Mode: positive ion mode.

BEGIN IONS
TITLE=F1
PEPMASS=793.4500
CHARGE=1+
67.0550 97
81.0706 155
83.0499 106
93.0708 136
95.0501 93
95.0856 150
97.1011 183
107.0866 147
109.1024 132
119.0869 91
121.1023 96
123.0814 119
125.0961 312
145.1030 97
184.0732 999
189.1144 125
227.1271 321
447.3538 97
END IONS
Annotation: Small ions: 107.0866 C8H11+, 97.1011 C7H13+, 95.0856 C7H11+, 95.0501 C6H7O+, 93.0708 C7H9+, 83.0499 C5H7O+, 81.0706 C6H9+, 67.0550 C5H7+. No confident formula. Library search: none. Retention 5.1 min.

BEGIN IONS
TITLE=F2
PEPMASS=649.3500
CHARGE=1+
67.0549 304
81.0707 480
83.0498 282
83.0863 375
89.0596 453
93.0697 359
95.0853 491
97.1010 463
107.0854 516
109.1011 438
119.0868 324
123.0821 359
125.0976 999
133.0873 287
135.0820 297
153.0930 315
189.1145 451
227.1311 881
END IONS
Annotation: Small ions: 109.1011 C8H13+, 107.0854 C8H11+, 97.1010 C7H13+, 95.0853 C7H11+, 93.0697 C7H9+, 89.0596 C4H9O2+, 83.0863 C6H11+, 83.0498 C5H7O+, 81.0707 C6H9+, 67.0549 C5H7+. No confident formula. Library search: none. Retention 5.1 min.

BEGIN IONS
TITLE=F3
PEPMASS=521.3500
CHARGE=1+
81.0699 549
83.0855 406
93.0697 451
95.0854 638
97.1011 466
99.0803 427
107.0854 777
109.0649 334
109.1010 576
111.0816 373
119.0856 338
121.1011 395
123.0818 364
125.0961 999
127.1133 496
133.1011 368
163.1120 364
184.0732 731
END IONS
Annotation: Small ions: 133.1011 C10H13+, 121.1011 C9H13+, 119.0856 C9H11+, 109.1010 C8H13+, 107.0854 C8H11+, 97.1011 C7H13+, 95.0854 C7H11+, 93.0697 C7H9+, 83.0855 C6H11+, 81.0699 C6H9+. Formula candidates: C30H49O7+ 0.15. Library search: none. Retention 5.1 min.

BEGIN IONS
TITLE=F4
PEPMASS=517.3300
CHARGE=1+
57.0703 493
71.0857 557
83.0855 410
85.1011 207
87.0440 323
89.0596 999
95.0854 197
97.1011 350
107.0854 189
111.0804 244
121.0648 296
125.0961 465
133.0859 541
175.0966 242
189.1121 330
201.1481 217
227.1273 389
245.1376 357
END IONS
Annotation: Small ions: 107.0854 C8H11+, 97.1011 C7H13+, 95.0854 C7H11+, 89.0596 C4H9O2+, 87.0440 C4H7O2+, 85.1011 C6H13+, 83.0855 C6H11+, 71.0857 C5H11+, 57.0703 C4H9+. Formula candidates: C26H49N2O6S+ 0.09. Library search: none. Retention 5.2 min.

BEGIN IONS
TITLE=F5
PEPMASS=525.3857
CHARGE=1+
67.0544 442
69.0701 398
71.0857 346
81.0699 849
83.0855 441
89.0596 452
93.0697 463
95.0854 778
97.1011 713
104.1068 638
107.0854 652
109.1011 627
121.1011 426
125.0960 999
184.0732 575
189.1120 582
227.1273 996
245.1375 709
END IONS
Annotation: Small ions: 121.1011 C9H13+, 109.1011 C8H13+, 107.0854 C8H11+, 104.1068 C5H14NO+, 97.1011 C7H13+, 95.0854 C7H11+, 93.0697 C7H9+, 89.0596 C4H9O2+, 83.0855 C6H11+, 81.0699 C6H9+, 71.0857 C5H11+, 69.0701 C5H9+, 67.0544 C5H7+. No confident formula. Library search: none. Retention 5.3 min.

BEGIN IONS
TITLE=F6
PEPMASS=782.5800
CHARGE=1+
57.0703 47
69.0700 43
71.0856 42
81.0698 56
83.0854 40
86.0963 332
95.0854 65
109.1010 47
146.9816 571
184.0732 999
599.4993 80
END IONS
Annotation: Small ions: 95.0854 C7H11+, 86.0963 C5H12N+, 81.0698 C6H9+. No confident formula. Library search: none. Retention 5.4 min.

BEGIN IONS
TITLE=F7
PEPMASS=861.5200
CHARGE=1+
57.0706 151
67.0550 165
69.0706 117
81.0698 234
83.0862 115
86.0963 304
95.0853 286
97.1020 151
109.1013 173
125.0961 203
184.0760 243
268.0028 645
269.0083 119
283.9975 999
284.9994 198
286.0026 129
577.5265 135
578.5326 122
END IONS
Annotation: Small ions: 109.1013 C8H13+, 97.1020 C7H13+, 95.0853 C7H11+, 86.0963 C5H12N+, 83.0862 C6H11+, 81.0698 C6H9+, 69.0706 C5H9+, 67.0550 C5H7+, 57.0706 C4H9+. No confident formula. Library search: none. Retention 5.6 min.

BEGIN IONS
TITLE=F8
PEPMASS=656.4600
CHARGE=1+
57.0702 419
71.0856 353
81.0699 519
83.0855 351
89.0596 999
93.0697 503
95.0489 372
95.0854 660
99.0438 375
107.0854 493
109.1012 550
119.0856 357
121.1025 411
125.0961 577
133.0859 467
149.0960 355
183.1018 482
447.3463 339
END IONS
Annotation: Small ions: 119.0856 C9H11+, 109.1012 C8H13+, 107.0854 C8H11+, 95.0854 C7H11+, 93.0697 C7H9+, 89.0596 C4H9O2+, 83.0855 C6H11+, 81.0699 C6H9+, 71.0856 C5H11+, 57.0702 C4H9+. No confident formula. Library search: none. Retention 5.6 min.

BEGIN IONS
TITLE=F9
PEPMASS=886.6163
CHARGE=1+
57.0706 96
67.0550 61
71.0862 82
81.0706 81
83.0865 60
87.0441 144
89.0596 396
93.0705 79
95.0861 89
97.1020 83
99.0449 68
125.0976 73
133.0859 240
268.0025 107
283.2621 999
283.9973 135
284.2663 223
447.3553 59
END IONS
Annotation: Small ions: 99.0449 C5H7O2+, 97.1020 C7H13+, 95.0861 C7H11+, 93.0705 C7H9+, 89.0596 C4H9O2+, 87.0441 C4H7O2+, 83.0865 C6H11+, 81.0706 C6H9+, 71.0862 C5H11+, 67.0550 C5H7+, 57.0706 C4H9+. No confident formula. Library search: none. Retention 5.6 min.

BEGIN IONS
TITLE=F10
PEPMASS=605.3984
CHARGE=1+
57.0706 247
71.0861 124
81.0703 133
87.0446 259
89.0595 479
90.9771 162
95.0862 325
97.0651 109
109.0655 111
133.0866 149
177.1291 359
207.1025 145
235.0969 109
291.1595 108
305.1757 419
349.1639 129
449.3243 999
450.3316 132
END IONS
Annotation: Small ions: 133.0866 C6H13O3+, 109.0655 C7H9O+, 95.0862 C7H11+, 89.0595 C4H9O2+, 87.0446 C4H7O2+, 81.0703 C6H9+, 71.0861 C5H11+, 57.0706 C4H9+. No confident formula. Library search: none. Retention 5.8 min.

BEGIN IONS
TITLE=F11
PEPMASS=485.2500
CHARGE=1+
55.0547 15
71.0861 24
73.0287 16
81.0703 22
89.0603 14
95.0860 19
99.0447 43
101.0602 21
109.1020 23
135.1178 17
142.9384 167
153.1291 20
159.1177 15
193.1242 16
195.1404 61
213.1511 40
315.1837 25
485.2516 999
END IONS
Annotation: Small ions: 159.1177 C12H15+, 135.1178 C10H15+, 109.1020 C8H13+, 101.0602 C5H9O2+, 99.0447 C5H7O2+, 95.0860 C7H11+, 89.0603 C4H9O2+, 81.0703 C6H9+, 73.0287 C3H5O2+, 71.0861 C5H11+, 55.0547 C4H7+. No confident formula. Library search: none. Retention 5.9 min.

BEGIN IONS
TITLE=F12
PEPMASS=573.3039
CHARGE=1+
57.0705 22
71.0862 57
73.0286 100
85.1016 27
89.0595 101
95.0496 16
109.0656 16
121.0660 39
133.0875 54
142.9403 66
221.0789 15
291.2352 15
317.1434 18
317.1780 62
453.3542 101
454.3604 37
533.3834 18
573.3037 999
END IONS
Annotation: Small ions: 109.0656 C7H9O+, 95.0496 C6H7O+, 89.0595 C4H9O2+, 85.1016 C6H13+, 73.0286 C3H5O2+, 71.0862 C5H11+, 57.0705 C4H9+. No confident formula. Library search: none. Retention 5.9 min.

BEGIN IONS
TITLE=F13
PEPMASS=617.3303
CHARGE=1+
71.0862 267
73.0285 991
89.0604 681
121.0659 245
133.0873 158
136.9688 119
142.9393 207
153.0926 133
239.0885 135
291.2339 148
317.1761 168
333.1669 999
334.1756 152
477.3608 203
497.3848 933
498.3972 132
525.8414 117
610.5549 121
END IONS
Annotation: Small ions: 89.0604 C4H9O2+, 73.0285 C3H5O2+, 71.0862 C5H11+. No confident formula. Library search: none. Retention 6.0 min.

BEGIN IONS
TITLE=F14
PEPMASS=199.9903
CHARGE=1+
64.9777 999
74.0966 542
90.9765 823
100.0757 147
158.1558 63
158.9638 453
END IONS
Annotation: Likely inorganic or metal-containing ion. Confidence 0.80. Retention 6.0 min.

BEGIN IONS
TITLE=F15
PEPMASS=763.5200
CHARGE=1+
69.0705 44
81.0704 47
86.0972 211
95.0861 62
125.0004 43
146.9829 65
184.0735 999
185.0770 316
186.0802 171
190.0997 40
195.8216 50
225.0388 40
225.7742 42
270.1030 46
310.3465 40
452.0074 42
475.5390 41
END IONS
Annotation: Small ions: 95.0861 C7H11+, 86.0972 C5H12N+. No confident formula. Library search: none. Retention 6.6 min.

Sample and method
Sample origin: Homo sapiens
MS platform: Q Exactive
Preparation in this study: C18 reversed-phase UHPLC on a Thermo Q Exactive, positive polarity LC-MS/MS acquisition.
Material: feces
Method: C18 RP-UHPLC, positive mode, Q Exactive
Dataset: ONR HumanStudy
Tags: Sleep
